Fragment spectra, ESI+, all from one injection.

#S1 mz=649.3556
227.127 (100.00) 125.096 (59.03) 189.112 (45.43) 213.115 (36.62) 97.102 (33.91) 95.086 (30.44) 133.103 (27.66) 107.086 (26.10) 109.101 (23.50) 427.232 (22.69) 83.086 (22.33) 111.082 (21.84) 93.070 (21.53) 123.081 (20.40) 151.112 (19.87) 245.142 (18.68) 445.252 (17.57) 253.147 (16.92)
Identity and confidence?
Low-mass fragments fit 151.112 C10H15O+, 109.101 C8H13+, 107.086 C8H11+, 97.102 C7H13+, 95.086 C7H11+, 93.070 C7H9+, 83.086 C6H11+. Eluted at 274 s.

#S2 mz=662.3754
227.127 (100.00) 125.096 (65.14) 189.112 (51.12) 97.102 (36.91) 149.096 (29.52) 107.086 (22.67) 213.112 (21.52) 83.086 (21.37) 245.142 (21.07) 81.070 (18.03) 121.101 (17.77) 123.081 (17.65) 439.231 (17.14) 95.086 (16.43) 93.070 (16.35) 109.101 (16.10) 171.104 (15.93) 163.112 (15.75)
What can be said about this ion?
Formula candidates: C32H56NO13+ (score 0.38, explains 96%). Low-mass fragments fit 163.112 C11H15O+, 149.096 C10H13O+, 109.101 C8H13+, 107.086 C8H11+, 97.102 C7H13+, 95.086 C7H11+, 93.070 C7H9+, 83.086 C6H11+, 81.070 C6H9+. Eluted at 277 s.

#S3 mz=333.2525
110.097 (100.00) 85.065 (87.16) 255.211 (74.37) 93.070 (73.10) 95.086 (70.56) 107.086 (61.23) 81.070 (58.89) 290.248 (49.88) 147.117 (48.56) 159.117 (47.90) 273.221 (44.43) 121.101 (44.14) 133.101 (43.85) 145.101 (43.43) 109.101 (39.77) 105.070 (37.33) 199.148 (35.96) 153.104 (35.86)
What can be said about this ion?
Formula candidates: C20H33N2O2+ (score 0.38, explains 96%). Neutral losses: HNCO to 290.248. Low-mass fragments fit 159.117 C12H15+, 147.117 C11H15+, 145.101 C11H13+, 133.101 C10H13+, 110.097 C7H12N+, 109.101 C8H13+, 107.086 C8H11+, 105.070 C8H9+, 95.086 C7H11+, 93.070 C7H9+, 85.065 C5H9O+, 81.070 C6H9+. Eluted at 278 s.

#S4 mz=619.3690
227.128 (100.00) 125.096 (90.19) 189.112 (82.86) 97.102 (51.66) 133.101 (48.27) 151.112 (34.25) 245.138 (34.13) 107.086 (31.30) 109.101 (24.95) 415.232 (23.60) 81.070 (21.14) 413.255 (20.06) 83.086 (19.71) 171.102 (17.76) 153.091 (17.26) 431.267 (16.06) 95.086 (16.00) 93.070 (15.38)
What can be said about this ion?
Ion formula probably C31H55O12+. Another ion of the same compound would help confirm this. Eluted at 279 s.
Annotated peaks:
  m/z 81.070 C6H9+
  m/z 83.086 C6H11+
  m/z 93.070 C7H9+
  m/z 95.086 C7H11+
  m/z 97.102 C7H13+
  m/z 107.086 C8H11+
  m/z 109.101 C8H13+
  m/z 133.101 C10H13+
  m/z 151.112 C10H15O+
  m/z 153.091 C9H13O2+
  m/z 171.102 C9H15O3+
  m/z 189.112 C9H17O4+
  m/z 227.128 C12H19O4+
  m/z 245.138 C12H21O5+
  m/z 413.255 C22H37O7+
  m/z 415.232 C21H35O8+

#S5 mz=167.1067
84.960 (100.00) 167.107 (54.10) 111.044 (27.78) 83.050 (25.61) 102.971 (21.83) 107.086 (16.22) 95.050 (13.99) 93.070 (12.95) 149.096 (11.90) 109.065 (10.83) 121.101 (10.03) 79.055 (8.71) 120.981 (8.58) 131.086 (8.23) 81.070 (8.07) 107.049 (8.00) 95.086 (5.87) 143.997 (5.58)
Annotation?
Likely formula C10H14O2 ([M+H]+, ion C10H15O2+). Eluted at 281 s.
Annotated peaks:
  m/z 79.055 C6H7+ (C4H8O2 lost)
  m/z 81.070 C6H9+ (C4H6O2 lost)
  m/z 83.050 C5H7O+ (C5H8O lost)
  m/z 93.070 C7H9+ (C3H6O2 lost)
  m/z 95.050 C6H7O+ (C4H8O lost)
  m/z 95.086 C7H11+ (C3H4O2 lost)
  m/z 107.049 C7H7O+ (C3H8O lost)
  m/z 107.086 C8H11+ (C2H4O2 lost)
  m/z 109.065 C7H9O+ (C3H6O lost)
  m/z 111.044 C6H7O2+ (C4H8 lost)
  m/z 131.086 C10H11+ (2 H2O lost)
  m/z 149.096 C10H13O+ (H2O lost)
  m/z 167.107 C10H15O2+ (precursor)

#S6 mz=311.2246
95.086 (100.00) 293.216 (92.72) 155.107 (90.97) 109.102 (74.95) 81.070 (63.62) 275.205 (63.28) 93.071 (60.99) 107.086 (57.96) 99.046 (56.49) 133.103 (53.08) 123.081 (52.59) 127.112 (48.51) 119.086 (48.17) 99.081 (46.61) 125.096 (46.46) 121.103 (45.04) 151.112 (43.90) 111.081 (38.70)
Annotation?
Neutral losses: 2 H2O to 275.205. Low-mass fragments fit 119.086 C9H11+, 111.081 C7H11O+, 109.102 C8H13+, 107.086 C8H11+, 99.081 C6H11O+, 95.086 C7H11+, 81.070 C6H9+. Eluted at 282 s.

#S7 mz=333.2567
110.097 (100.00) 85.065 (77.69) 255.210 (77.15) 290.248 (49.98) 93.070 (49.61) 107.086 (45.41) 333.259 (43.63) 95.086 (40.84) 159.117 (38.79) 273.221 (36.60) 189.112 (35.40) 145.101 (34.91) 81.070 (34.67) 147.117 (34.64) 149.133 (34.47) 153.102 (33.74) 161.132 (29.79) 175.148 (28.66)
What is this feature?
Neutral losses: C6H6 to 255.210. Low-mass fragments fit 161.132 C12H17+, 159.117 C12H15+, 149.133 C11H17+, 147.117 C11H15+, 145.101 C11H13+, 110.097 C7H12N+, 107.086 C8H11+, 95.086 C7H11+, 93.070 C7H9+, 85.065 C5H9O+, 81.070 C6H9+. Eluted at 283 s.

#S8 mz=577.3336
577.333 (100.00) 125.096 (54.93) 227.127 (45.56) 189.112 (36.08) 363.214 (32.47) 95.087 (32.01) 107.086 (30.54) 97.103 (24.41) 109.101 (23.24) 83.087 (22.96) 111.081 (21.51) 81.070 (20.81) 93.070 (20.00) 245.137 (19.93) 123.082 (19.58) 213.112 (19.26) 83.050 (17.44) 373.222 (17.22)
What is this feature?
Low-mass fragments fit 111.081 C7H11O+, 109.101 C8H13+, 107.086 C8H11+, 93.070 C7H9+, 83.050 C5H7O+, 81.070 C6H9+. Eluted at 284 s.

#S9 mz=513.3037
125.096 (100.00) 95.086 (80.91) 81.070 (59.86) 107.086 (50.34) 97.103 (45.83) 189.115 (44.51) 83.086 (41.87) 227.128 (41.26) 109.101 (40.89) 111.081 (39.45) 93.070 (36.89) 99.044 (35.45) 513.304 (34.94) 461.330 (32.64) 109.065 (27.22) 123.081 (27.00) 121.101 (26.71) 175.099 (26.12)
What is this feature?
Low-mass fragments fit 111.081 C7H11O+, 109.101 C8H13+, 109.065 C7H9O+, 107.086 C8H11+, 99.044 C5H7O2+, 95.086 C7H11+, 93.070 C7H9+, 83.086 C6H11+, 81.070 C6H9+. Eluted at 288 s.

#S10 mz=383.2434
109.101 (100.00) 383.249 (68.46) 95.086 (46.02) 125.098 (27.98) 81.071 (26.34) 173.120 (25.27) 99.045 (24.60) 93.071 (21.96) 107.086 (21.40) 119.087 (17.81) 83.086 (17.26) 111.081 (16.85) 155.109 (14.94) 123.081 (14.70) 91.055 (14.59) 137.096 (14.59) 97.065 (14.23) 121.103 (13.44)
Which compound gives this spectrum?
Formula candidates: C21H35O6+ (score 0.31, explains 71%); C22H31N4O2+ (score 0.13, explains 76%). Low-mass fragments fit 137.096 C9H13O+, 111.081 C7H11O+, 109.101 C8H13+, 107.086 C8H11+, 99.045 C5H7O2+, 97.065 C6H9O+, 95.086 C7H11+, 91.055 C7H7+, 83.086 C6H11+, 81.071 C6H9+. Eluted at 288 s.

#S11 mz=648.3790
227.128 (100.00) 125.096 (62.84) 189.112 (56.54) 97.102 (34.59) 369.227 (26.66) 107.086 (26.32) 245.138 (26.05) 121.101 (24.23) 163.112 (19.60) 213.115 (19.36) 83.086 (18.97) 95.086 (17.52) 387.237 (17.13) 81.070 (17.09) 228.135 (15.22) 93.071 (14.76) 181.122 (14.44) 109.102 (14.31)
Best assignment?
Low-mass fragments fit 163.112 C11H15O+, 109.102 C8H13+, 107.086 C8H11+, 97.102 C7H13+, 95.086 C7H11+, 83.086 C6H11+, 81.070 C6H9+. Eluted at 290 s.

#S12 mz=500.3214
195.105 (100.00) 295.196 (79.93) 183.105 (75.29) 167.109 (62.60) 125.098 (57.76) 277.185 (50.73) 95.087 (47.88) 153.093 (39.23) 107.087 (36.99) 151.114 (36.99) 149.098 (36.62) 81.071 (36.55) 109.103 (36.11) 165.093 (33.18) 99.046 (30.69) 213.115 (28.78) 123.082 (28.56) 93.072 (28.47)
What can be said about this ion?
Ion formula C26H46NO8+; adduct and structure open. This scan alone may not settle the call. Some main peaks are unassigned, so the spectrum may be mixed. Eluted at 290 s.

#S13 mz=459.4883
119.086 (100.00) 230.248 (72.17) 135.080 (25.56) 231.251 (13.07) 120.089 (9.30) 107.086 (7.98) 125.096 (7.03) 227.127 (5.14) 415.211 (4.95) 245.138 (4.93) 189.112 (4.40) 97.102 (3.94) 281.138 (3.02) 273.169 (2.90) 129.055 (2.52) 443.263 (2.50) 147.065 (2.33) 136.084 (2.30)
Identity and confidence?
Ion formula probably C28H63N2O2+. Eluted at 292 s.

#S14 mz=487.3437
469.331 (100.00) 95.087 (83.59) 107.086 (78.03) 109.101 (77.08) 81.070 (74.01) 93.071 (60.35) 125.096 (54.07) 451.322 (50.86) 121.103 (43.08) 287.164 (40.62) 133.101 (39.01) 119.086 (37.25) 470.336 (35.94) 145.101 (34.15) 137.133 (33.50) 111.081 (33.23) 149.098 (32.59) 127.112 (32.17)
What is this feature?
Low-mass fragments fit 145.101 C11H13+, 137.133 C10H17+, 133.101 C10H13+, 127.112 C8H15O+, 119.086 C9H11+, 111.081 C7H11O+, 109.101 C8H13+, 107.086 C8H11+, 81.070 C6H9+. Eluted at 293 s.

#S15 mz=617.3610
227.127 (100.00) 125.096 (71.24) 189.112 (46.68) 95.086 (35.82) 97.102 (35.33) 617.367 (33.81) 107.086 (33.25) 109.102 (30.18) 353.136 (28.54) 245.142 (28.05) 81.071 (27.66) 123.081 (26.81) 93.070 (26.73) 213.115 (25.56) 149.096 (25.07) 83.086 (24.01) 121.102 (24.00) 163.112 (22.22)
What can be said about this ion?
Low-mass fragments fit 163.112 C11H15O+, 149.096 C10H13O+, 109.102 C8H13+, 107.086 C8H11+, 97.102 C7H13+, 95.086 C7H11+, 93.070 C7H9+, 83.086 C6H11+, 81.071 C6H9+. Eluted at 296 s.

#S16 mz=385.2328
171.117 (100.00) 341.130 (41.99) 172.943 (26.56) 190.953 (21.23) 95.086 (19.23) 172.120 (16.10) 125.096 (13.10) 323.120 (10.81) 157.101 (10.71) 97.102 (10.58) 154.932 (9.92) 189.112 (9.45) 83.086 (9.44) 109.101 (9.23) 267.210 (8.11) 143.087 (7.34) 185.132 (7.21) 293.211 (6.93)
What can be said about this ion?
Low-mass fragments fit 171.117 C13H15+, 157.101 C12H13+, 109.101 C8H13+, 97.102 C7H13+, 95.086 C7H11+, 83.086 C6H11+. Eluted at 297 s.

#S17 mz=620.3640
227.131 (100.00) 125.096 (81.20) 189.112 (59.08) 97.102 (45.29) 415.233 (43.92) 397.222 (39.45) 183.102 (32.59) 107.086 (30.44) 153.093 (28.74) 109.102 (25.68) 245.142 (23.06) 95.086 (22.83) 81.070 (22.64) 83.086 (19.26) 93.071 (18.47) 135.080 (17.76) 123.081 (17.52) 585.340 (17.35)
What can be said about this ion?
Ion formula probably C30H54NO12+. Eluted at 298 s.
Annotated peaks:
  m/z 81.070 C6H9+
  m/z 83.086 C6H11+
  m/z 95.086 C7H11+
  m/z 97.102 C7H13+
  m/z 107.086 C8H11+
  m/z 109.102 C8H13+
  m/z 183.102 C10H15O3+
  m/z 189.112 C9H17O4+
  m/z 227.131 C15H17NO+•
  m/z 245.142 C15H19NO2+•
  m/z 397.222 C21H33O7+
  m/z 415.233 C21H35O8+

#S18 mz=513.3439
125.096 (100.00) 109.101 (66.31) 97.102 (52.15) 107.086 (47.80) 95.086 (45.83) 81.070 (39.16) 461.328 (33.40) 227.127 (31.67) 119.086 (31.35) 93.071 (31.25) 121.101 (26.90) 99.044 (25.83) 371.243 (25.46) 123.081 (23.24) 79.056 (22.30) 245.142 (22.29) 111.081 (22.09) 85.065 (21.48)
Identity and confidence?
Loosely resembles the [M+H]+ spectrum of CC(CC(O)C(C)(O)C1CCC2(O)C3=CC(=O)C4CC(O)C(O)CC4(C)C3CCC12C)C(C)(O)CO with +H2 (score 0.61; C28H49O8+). Low-mass fragments fit 119.086 C9H11+, 111.081 C7H11O+, 109.101 C8H13+, 107.086 C8H11+, 99.044 C5H7O2+, 97.102 C7H13+, 95.086 C7H11+, 85.065 C5H9O+, 81.070 C6H9+. Eluted at 299 s.

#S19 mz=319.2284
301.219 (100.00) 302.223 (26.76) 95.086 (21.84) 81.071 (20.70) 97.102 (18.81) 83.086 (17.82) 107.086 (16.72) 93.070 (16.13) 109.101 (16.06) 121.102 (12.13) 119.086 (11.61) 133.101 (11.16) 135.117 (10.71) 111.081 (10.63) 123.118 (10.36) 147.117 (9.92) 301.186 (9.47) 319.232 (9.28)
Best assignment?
Neutral losses: H2O to 301.219. Low-mass fragments fit 147.117 C11H15+, 135.117 C10H15+, 133.101 C10H13+, 119.086 C9H11+, 111.081 C7H11O+, 109.101 C8H13+, 107.086 C8H11+, 97.102 C7H13+, 95.086 C7H11+, 93.070 C7H9+, 83.086 C6H11+, 81.071 C6H9+. Eluted at 300 s.

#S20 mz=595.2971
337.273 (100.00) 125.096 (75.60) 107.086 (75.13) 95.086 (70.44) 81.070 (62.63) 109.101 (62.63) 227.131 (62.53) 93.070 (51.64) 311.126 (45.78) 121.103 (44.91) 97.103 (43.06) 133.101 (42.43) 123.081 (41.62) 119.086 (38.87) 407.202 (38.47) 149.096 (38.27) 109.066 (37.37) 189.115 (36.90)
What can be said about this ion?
Low-mass fragments fit 149.096 C10H13O+, 133.101 C10H13+, 119.086 C9H11+, 109.101 C8H13+, 107.086 C8H11+, 95.086 C7H11+, 93.070 C7H9+, 81.070 C6H9+. Eluted at 301 s.

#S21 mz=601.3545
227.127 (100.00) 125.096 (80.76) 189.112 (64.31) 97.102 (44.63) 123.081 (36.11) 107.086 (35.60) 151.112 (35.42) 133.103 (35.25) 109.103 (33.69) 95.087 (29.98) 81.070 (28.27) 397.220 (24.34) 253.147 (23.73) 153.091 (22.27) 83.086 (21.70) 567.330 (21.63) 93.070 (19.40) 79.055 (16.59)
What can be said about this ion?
Low-mass fragments fit 151.112 C10H15O+, 107.086 C8H11+, 97.102 C7H13+, 93.070 C7H9+, 83.086 C6H11+, 81.070 C6H9+, 79.055 C6H7+. Eluted at 301 s.

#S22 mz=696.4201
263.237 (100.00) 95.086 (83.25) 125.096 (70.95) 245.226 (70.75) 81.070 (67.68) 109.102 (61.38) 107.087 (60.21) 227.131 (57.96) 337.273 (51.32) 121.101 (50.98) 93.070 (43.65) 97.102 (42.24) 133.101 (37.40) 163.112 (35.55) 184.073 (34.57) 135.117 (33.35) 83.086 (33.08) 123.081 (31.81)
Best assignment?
Low-mass fragments fit 163.112 C11H15O+, 135.117 C10H15+, 133.101 C10H13+, 109.102 C8H13+, 97.102 C7H13+, 95.086 C7H11+, 93.070 C7H9+, 83.086 C6H11+, 81.070 C6H9+. Eluted at 302 s.

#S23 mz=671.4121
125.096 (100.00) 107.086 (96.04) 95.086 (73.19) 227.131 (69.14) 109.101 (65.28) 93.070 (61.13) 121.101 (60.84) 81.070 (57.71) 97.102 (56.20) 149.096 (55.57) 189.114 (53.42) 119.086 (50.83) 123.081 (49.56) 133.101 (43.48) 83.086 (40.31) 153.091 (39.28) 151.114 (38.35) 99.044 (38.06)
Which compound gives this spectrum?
Formula candidates: C34H59N2O11+ (score 0.16, explains 96%). Low-mass fragments fit 149.096 C10H13O+, 133.101 C10H13+, 119.086 C9H11+, 109.101 C8H13+, 107.086 C8H11+, 99.044 C5H7O2+, 97.102 C7H13+, 95.086 C7H11+, 93.070 C7H9+, 83.086 C6H11+, 81.070 C6H9+. Eluted at 302 s.

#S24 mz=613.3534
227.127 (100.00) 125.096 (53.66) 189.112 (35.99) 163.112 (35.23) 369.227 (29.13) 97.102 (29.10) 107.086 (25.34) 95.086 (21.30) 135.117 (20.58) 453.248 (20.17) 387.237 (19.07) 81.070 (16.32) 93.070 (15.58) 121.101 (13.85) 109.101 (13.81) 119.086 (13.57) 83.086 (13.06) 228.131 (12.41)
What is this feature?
Low-mass fragments fit 135.117 C10H15+, 119.086 C9H11+, 109.101 C8H13+, 107.086 C8H11+, 97.102 C7H13+, 95.086 C7H11+, 93.070 C7H9+, 83.086 C6H11+, 81.070 C6H9+. Eluted at 303 s.

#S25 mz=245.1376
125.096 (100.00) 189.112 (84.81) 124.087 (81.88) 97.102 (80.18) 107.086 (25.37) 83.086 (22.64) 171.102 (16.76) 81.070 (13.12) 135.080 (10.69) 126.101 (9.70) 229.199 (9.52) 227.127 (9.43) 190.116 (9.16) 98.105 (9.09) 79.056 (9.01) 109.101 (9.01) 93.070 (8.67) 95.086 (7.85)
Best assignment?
Neutral losses: C6H10O5 to 83.086. Low-mass fragments fit 171.102 C9H15O3+, 124.087 C6H10N3+, 109.101 C8H13+, 107.086 C8H11+, 97.102 C7H13+, 95.086 C7H11+, 93.070 C7H9+, 83.086 C6H11+, 81.070 C6H9+. Eluted at 303 s.

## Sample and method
Sample origin: Homo sapiens
Acquired on: Q Exactive
Preparation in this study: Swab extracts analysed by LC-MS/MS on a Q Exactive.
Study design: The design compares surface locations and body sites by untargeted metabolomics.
Material: skin swab
Area: right
Project: MS Human habitat Group 3
Tags: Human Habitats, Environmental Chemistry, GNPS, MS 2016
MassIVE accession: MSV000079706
